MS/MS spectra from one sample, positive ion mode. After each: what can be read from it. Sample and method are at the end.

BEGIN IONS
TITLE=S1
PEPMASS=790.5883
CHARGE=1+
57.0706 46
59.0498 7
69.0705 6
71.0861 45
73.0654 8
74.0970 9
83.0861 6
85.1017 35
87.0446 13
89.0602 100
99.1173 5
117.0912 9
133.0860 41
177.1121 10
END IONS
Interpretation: Ion C39H84NO14+, likely [M+NH4]+ of C39H80O14; structure open. Class: Organooxygen compounds. Estimated probability 0.89. It comes off at 11.9 min.
Structure candidates for C39H80O14 [M+NH4]+, most likely first: CCCCCCCCCCCCCOCCOCCOCCOCCOCCOCCOCCOCCOCCOCCOCCOCCOCCO (0.26) | CC(C)CCCCCCCCCCOCCOCCOCCOCCOCCOCCOCCOCCOCCOCCOCCOCCOCCO (0.05) | other (0.69)
Peak assignments: 177.1121 C8H17O4+ | 133.0860 C6H13O3+ | 117.0912 C6H13O2+ | 99.1173 C7H15+ | 89.0602 C4H9O2+ | 87.0446 C4H7O2+ | 85.1017 C6H13+ | 83.0861 C6H11+ | 73.0654 C4H9O+ | 71.0861 C5H11+ | 69.0705 C5H9+ | 59.0498 C3H7O+ | 57.0706 C4H9+

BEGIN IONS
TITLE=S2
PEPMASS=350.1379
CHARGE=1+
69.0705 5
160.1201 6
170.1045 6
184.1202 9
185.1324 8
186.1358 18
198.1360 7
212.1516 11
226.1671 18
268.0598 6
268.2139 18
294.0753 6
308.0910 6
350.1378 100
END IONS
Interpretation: Mass differences fit C3H6 to 308.0910, C4H8 to 294.0753. By mass alone: 170.1045 C6H12N5O+, 69.0705 C5H9+. It comes off at 11.9 min.

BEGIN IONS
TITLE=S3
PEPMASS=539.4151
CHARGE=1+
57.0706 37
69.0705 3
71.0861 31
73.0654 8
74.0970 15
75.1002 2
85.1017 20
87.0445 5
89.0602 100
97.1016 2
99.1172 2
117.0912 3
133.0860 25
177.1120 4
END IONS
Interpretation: Likely Octaethylene glycol monododecyl ether, CCCCCCCCCCCCOCCOCCOCCOCCOCCOCCOCCOCCO or a close isomer (C28H58O9, [M+H]+). Class: Organooxygen compounds. Estimated probability 0.72. It comes off at 12.1 min.
Structure candidates for C28H58O9 [M+H]+, most likely first: Octaethylene glycol monododecyl ether, CCCCCCCCCCCCOCCOCCOCCOCCOCCOCCOCCOCCO (0.72) | other (0.28)
Peak assignments: 177.1120 C8H17O4+ | 133.0860 C6H13O3+ | 89.0602 C4H9O2+ | 87.0445 C4H7O2+ | 85.1017 C6H13+ | 73.0654 C4H9O+ | 71.0861 C5H11+ | 57.0706 C4H9+

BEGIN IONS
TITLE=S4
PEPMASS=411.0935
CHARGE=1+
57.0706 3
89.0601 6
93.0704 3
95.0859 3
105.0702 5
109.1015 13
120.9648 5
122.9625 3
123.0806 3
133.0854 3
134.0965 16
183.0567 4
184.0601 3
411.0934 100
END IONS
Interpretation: By mass alone: 134.0965 C9H12N+, 123.0806 C8H11O+, 109.1015 C8H13+, 105.0702 C8H9+, 95.0859 C7H11+, 93.0704 C7H9+, 89.0601 C4H9O2+. Often a marker: 89.0601 (polyethylene glycol unit); isomers are possible. It comes off at 11.9 min.

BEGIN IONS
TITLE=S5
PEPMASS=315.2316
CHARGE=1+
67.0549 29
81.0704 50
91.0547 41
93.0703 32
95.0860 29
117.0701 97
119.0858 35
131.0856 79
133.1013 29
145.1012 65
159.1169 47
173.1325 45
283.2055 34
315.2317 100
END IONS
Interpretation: Tentatively the lipid FA 20:5;O methyl ester (C21H32O3, [M+H-H2O]+). Estimated probability 0.84. It comes off at 12.0 min.
Peak assignments: 315.2317 C21H31O2+ precursor | 283.2055 C20H27O+ (loss of CH4O) | 173.1325 C13H17+ (loss of C8H14O2) | 159.1169 C12H15+ (loss of C9H16O2) | 145.1012 C11H13+ (loss of C10H18O2) | 133.1013 C10H13+ (loss of C11H18O2) | 131.0856 C10H11+ (loss of C11H20O2) | 119.0858 C9H11+ (loss of C12H20O2) | 117.0701 C9H9+ (loss of C12H22O2) | 95.0860 C7H11+ | 93.0703 C7H9+ | 91.0547 C7H7+ | 81.0704 C6H9+ | 67.0549 C5H7+

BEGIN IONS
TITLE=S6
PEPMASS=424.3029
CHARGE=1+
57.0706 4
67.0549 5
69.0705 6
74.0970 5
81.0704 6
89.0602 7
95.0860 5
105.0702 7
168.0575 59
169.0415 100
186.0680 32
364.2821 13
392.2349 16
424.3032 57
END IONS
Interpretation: Composition C22H43NNaO5+; not identified further. Another ion of the same compound would help confirm this. It comes off at 12.0 min.

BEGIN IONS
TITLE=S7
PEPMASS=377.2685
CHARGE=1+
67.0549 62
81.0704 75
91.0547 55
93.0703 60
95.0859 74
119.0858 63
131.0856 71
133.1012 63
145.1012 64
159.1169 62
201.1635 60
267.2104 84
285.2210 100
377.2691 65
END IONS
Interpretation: Composition C23H37O4+; not identified further. Estimated probability 1.00. It comes off at 12.0 min.
Peak assignments: 377.2691 C23H37O4+ precursor | 267.2104 C20H27+ (loss of C3H10O4) | 201.1635 C15H21+ (loss of C8H16O4) | 159.1169 C12H15+ | 145.1012 C11H13+ | 133.1012 C10H13+ | 131.0856 C10H11+ | 119.0858 C9H11+ | 95.0859 C7H11+ | 93.0703 C7H9+ | 91.0547 C7H7+ | 81.0704 C6H9+ | 67.0549 C5H7+

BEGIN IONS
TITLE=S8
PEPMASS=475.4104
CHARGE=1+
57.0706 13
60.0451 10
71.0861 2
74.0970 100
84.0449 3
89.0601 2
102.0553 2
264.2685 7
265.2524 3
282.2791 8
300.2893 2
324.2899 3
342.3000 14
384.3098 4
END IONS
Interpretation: By mass alone: 74.0970 C4H12N+. Ranked ion formulas (unconfirmed): C26H55N2O5+ (score 0.12, explains 51%). It comes off at 12.0 min.

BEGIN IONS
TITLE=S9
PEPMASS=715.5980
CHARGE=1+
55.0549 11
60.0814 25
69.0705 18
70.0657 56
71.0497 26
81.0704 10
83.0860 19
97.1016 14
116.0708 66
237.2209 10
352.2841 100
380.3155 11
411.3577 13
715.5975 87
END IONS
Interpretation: By mass alone: 116.0708 C5H10NO2+, 97.1016 C7H13+, 83.0860 C6H11+, 81.0704 C6H9+, 71.0497 C4H7O+, 70.0657 C4H8N+, 69.0705 C5H9+. Often a marker: 70.0657 (proline immonium); isomers are possible. It comes off at 12.1 min.

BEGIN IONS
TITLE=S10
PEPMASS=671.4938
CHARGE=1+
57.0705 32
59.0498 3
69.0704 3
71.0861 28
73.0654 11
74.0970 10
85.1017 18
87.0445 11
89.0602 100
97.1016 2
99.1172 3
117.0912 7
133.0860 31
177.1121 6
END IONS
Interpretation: Tentatively CCCCCCCCCCCCOCCOCCOCCOCCOCCOCCOCCOCCOCCOCCOCCO or a related isomer (C34H70O12, [M+H]+). Class: Organooxygen compounds. Estimated probability 0.53. It comes off at 12.0 min.
Structure candidates for C34H70O12 [M+H]+, most likely first: CCCCCCCCCCCCOCCOCCOCCOCCOCCOCCOCCOCCOCCOCCOCCO (0.53) | other (0.47)
Peak assignments: 177.1121 C8H17O4+ | 133.0860 C6H13O3+ | 117.0912 C6H13O2+ | 89.0602 C4H9O2+ | 87.0445 C4H7O2+ | 85.1017 C6H13+ | 73.0654 C4H9O+ | 71.0861 C5H11+ | 57.0705 C4H9+

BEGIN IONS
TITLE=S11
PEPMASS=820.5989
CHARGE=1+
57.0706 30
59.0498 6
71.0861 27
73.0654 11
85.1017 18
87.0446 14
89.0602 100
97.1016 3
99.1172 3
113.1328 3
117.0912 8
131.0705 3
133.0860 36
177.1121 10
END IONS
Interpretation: Ion C40H86NO15+, likely [M+NH4]+ of C40H82O15; structure open. Estimated probability 0.88. It comes off at 11.9 min.
Structure candidates for C40H82O15 [M+NH4]+, most likely first: CCCCCCCCCCCCOCCOCCOCCOCCOCCOCCOCCOCCOCCOCCOCCOCCOCCOCCO (0.42) | other (0.58)
Peak assignments: 177.1121 C8H17O4+ | 133.0860 C6H13O3+ | 117.0912 C6H13O2+ | 89.0602 C4H9O2+ | 87.0446 C4H7O2+ | 85.1017 C6H13+ | 73.0654 C4H9O+ | 71.0861 C5H11+ | 59.0498 C3H7O+ | 57.0706 C4H9+

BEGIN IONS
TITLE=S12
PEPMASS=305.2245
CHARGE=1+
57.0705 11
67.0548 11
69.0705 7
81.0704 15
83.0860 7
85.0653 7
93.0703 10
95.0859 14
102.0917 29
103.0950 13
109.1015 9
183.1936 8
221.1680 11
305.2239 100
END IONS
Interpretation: By mass alone: 109.1015 C8H13+, 102.0917 C5H12NO+, 95.0859 C7H11+, 93.0703 C7H9+, 85.0653 C5H9O+, 83.0860 C6H11+, 81.0704 C6H9+, 69.0705 C5H9+, 67.0548 C5H7+. It comes off at 12.1 min.

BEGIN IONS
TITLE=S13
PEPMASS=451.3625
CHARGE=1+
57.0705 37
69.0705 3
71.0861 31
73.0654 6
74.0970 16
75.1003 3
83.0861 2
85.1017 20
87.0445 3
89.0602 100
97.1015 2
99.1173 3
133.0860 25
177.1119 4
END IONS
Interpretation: Tentatively Hexaethylene glycol monododecyl ether, CCCCCCCCCCCCOCCOCCOCCOCCOCCOCCO or a related isomer (C24H50O7, [M+H]+). Class: Organooxygen compounds. Estimated probability 0.56. It comes off at 12.1 min.
Structure candidates for C24H50O7 [M+H]+, most likely first: Hexaethylene glycol monododecyl ether, CCCCCCCCCCCCOCCOCCOCCOCCOCCOCCO (0.56) | other (0.44)
Peak assignments: 85.1017 C6H13+ | 73.0654 C4H9O+ | 71.0861 C5H11+ | 57.0705 C4H9+

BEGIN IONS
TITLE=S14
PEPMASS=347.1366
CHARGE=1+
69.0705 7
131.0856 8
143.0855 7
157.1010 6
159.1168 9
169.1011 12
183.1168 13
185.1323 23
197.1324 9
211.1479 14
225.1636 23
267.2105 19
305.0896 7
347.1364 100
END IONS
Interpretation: Mass differences fit C3H6 to 305.0896. By mass alone: 159.1168 C12H15+, 143.0855 C11H11+, 131.0856 C10H11+, 69.0705 C5H9+. It comes off at 12.1 min.

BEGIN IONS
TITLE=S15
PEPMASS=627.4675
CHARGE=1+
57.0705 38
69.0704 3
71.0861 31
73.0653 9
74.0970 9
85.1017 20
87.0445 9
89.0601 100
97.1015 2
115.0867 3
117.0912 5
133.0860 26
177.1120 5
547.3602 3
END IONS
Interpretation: Tentatively CCCCCCCCCCCCOCCOCCOCCOCCOCCOCCOCCOCCOCCOCCO or a related isomer (C32H66O11, [M+H]+). Class: Organooxygen compounds. Estimated probability 0.51. It comes off at 12.0 min.
Structure candidates for C32H66O11 [M+H]+, most likely first: CCCCCCCCCCCCOCCOCCOCCOCCOCCOCCOCCOCCOCCOCCO (0.51) | CC(C)CC(C)CC(CC(C)C)OCCOCCOCCOCCOCCOCCOCCOCCOCCOCCO (0.05) | other (0.44)
Peak assignments: 177.1120 C8H17O4+ | 133.0860 C6H13O3+ | 117.0912 C6H13O2+ | 89.0601 C4H9O2+ | 87.0445 C4H7O2+ | 85.1017 C6H13+ | 73.0653 C4H9O+ | 71.0861 C5H11+ | 57.0705 C4H9+

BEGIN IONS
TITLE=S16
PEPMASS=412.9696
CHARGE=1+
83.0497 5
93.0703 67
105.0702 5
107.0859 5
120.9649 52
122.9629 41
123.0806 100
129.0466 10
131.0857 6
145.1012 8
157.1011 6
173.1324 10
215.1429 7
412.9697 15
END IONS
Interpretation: By mass alone: 157.1011 C12H13+, 145.1012 C11H13+, 131.0857 C10H11+, 123.0806 C8H11O+, 93.0703 C7H9+. It comes off at 12.0 min.

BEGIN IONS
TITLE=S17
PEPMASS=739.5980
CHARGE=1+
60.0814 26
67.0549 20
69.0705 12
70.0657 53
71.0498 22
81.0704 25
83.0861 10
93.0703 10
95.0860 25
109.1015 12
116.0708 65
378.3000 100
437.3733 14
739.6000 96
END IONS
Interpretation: By mass alone: 116.0708 C5H10NO2+, 109.1015 C8H13+, 95.0860 C7H11+, 93.0703 C7H9+, 83.0861 C6H11+, 81.0704 C6H9+, 71.0498 C4H7O+, 70.0657 C4H8N+, 69.0705 C5H9+, 67.0549 C5H7+. Often a marker: 70.0657 (proline immonium); isomers are possible. It comes off at 12.0 min.

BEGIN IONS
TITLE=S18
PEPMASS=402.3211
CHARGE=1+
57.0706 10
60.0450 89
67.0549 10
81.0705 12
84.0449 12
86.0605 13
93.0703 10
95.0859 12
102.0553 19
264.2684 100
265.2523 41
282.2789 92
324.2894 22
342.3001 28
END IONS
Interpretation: Tentatively CCCCCCCCCCCCCCC(OC(C)=O)C(O)C(CO)NC(C)=O or a related isomer (C22H43NO5, [M+H]+). Estimated probability 0.51. It comes off at 12.0 min.
Structure candidates for C22H43NO5 [M+H]+, most likely first: CCCCCCCCCCCCCCC(OC(C)=O)C(O)C(CO)NC(C)=O (0.17) | CCCCCCCCCCCCCCC(O)C(OC(C)=O)C(CO)NC(C)=O (0.10) | [(2R,3S,4R)-2-acetamido-3,4-dihydroxyoctadecyl] acetate, CCCCCCCCCCCCCCC(O)C(O)C(COC(C)=O)NC(C)=O (0.08) | other (0.65)
Peak assignments: 282.2789 C18H36NO+ (loss of C4H8O4) | 265.2523 C18H33O+ (loss of C4H11NO4) | 264.2684 C18H34N+ (loss of C4H10O5) | 102.0553 C4H8NO2+ | 95.0859 C7H11+ | 93.0703 C7H9+ | 86.0605 C4H8NO+ | 84.0449 C4H6NO+ | 81.0705 C6H9+ | 67.0549 C5H7+ | 60.0450 C2H6NO+ | 57.0706 C4H9+

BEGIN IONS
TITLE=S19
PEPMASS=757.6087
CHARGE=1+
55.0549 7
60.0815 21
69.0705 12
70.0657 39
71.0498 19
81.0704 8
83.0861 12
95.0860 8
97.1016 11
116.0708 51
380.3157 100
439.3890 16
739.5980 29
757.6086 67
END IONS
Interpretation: By mass alone: 116.0708 C5H10NO2+, 97.1016 C7H13+, 95.0860 C7H11+, 83.0861 C6H11+, 81.0704 C6H9+, 71.0498 C4H7O+, 70.0657 C4H8N+, 69.0705 C5H9+. Often a marker: 70.0657 (proline immonium); isomers are possible. It comes off at 11.9 min.

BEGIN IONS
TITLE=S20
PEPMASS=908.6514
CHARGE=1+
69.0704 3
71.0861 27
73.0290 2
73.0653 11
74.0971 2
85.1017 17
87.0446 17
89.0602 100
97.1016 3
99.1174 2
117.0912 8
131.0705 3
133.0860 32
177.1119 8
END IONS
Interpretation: Tentatively CCCCCCCCCCCCOCCOCCOCCOCCOCCOCCOCCOCCOCCOCCOCCOCCOCCOCCOCCOCCO or a related isomer (C44H90O17, [M+NH4]+). Estimated probability 0.51. It comes off at 11.9 min.
Structure candidates for C44H90O17 [M+NH4]+, most likely first: CCCCCCCCCCCCOCCOCCOCCOCCOCCOCCOCCOCCOCCOCCOCCOCCOCCOCCOCCOCCO (0.25) | other (0.75)
Peak assignments: 177.1119 C8H17O4+ | 133.0860 C6H13O3+ | 117.0912 C6H13O2+ | 89.0602 C4H9O2+ | 87.0446 C4H7O2+ | 85.1017 C6H13+ | 73.0653 C4H9O+ | 71.0861 C5H11+

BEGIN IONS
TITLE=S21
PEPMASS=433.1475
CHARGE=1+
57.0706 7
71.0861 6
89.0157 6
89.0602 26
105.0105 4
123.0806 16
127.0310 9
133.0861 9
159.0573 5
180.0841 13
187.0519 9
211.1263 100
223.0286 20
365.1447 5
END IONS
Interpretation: By mass alone: 133.0861 C6H13O3+, 123.0806 C8H11O+, 89.0602 C4H9O2+, 71.0861 C5H11+. Often a marker: 89.0602 (polyethylene glycol unit); isomers are possible. It comes off at 11.9 min.

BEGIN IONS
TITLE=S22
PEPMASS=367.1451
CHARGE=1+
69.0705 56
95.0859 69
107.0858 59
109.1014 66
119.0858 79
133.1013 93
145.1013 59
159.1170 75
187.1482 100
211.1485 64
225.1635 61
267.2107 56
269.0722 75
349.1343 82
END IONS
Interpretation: By mass alone: 159.1170 C12H15+, 145.1013 C11H13+, 133.1013 C10H13+, 119.0858 C9H11+, 109.1014 C8H13+, 107.0858 C8H11+, 95.0859 C7H11+, 69.0705 C5H9+. It comes off at 11.9 min.

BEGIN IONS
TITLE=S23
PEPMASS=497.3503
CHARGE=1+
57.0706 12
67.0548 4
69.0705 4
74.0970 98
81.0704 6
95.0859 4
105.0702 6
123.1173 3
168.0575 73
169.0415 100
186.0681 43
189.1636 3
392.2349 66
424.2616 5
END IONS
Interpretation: By mass alone: 105.0702 C8H9+, 81.0704 C6H9+, 74.0970 C4H12N+. It comes off at 12.0 min.

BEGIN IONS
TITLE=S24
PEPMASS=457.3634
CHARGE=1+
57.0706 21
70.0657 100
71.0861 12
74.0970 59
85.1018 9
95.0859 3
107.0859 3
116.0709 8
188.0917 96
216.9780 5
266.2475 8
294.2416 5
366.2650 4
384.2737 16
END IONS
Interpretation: Ranked ion formulas (unconfirmed): C25H49N2O5+ (score 0.70, explains 71%). If right, neutral C25H48N2O5, [M+H]+. Under C25H49N2O5+: main product ions: 266.2475 C17H32NO+, 188.0917 C8H14NO4+, 116.0709 C5H10NO2+, 85.1018 C6H13+, 74.0970 C4H12N+, 71.0861 C5H11+, 70.0657 C4H8N+, 57.0706 C4H9+. It comes off at 12.1 min.

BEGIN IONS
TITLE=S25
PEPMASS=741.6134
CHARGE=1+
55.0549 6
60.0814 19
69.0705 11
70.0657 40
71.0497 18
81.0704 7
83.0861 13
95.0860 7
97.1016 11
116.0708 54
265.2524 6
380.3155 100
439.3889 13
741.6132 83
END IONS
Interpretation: By mass alone: 116.0708 C5H10NO2+, 97.1016 C7H13+, 95.0860 C7H11+, 83.0861 C6H11+, 81.0704 C6H9+, 71.0497 C4H7O+, 70.0657 C4H8N+, 69.0705 C5H9+. Often a marker: 70.0657 (proline immonium); isomers are possible. It comes off at 12.1 min.

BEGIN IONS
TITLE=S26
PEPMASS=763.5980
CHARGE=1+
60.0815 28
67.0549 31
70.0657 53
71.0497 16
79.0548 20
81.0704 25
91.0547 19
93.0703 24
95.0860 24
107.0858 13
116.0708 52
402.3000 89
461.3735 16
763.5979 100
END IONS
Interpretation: By mass alone: 116.0708 C5H10NO2+, 107.0858 C8H11+, 95.0860 C7H11+, 93.0703 C7H9+, 91.0547 C7H7+, 81.0704 C6H9+, 79.0548 C6H7+, 71.0497 C4H7O+, 70.0657 C4H8N+, 67.0549 C5H7+. Often a marker: 91.0547 (benzyl or tropylium), 70.0657 (proline immonium); isomers are possible. It comes off at 12.0 min.

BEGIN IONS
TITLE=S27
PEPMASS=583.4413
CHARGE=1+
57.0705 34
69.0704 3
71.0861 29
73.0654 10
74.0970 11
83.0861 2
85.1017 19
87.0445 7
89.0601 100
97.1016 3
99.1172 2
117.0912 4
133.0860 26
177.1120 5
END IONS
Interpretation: Likely Polidocanol, CCCCCCCCCCCCOCCOCCOCCOCCOCCOCCOCCOCCOCCO or a close isomer (C30H62O10, [M+H]+). Estimated probability 0.87. It comes off at 12.1 min.
Structure candidates for C30H62O10 [M+H]+, most likely first: Polidocanol, CCCCCCCCCCCCOCCOCCOCCOCCOCCOCCOCCOCCOCCO (0.87) | other (0.13)
Peak assignments: 177.1120 C8H17O4+ | 133.0860 C6H13O3+ | 117.0912 C6H13O2+ | 89.0601 C4H9O2+ | 87.0445 C4H7O2+ | 85.1017 C6H13+ | 73.0654 C4H9O+ | 71.0861 C5H11+ | 57.0705 C4H9+

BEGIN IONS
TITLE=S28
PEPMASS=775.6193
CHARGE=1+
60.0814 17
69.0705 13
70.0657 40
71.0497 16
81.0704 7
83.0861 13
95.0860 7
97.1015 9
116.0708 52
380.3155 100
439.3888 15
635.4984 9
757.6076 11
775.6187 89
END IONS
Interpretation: By mass alone: 116.0708 C5H10NO2+, 97.1015 C7H13+, 95.0860 C7H11+, 83.0861 C6H11+, 81.0704 C6H9+, 71.0497 C4H7O+, 70.0657 C4H8N+, 69.0705 C5H9+. Often a marker: 70.0657 (proline immonium); isomers are possible. It comes off at 11.9 min.

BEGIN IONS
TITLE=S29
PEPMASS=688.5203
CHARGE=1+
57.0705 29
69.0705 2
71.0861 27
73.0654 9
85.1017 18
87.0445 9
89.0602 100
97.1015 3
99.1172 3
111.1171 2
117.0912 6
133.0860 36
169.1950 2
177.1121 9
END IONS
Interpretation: Tentatively CCCCCCCCCCCCOCCOCCOCCOCCOCCOCCOCCOCCOCCOCCOCCO or a related isomer (C34H70O12, [M+NH4]+). Class: Organooxygen compounds. Estimated probability 0.57. It comes off at 12.0 min.
Structure candidates for C34H70O12 [M+NH4]+, most likely first: CCCCCCCCCCCCOCCOCCOCCOCCOCCOCCOCCOCCOCCOCCOCCO (0.57) | other (0.43)
Peak assignments: 177.1121 C8H17O4+ | 133.0860 C6H13O3+ | 117.0912 C6H13O2+ | 89.0602 C4H9O2+ | 87.0445 C4H7O2+ | 85.1017 C6H13+ | 73.0654 C4H9O+ | 71.0861 C5H11+ | 57.0705 C4H9+

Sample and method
Organism or sample type: Rivularia sp.
Acquired on: Q Exactive HF
Study design: Method validation of native metabolomics, where chymotrypsin is infused post-column to detect protein-small molecule binding. Runs include a cyanobacterial crude extract, blanks, QC and standards or purified compounds tested for binding.
Material: cyanobacterial biofilm crude extract
Title: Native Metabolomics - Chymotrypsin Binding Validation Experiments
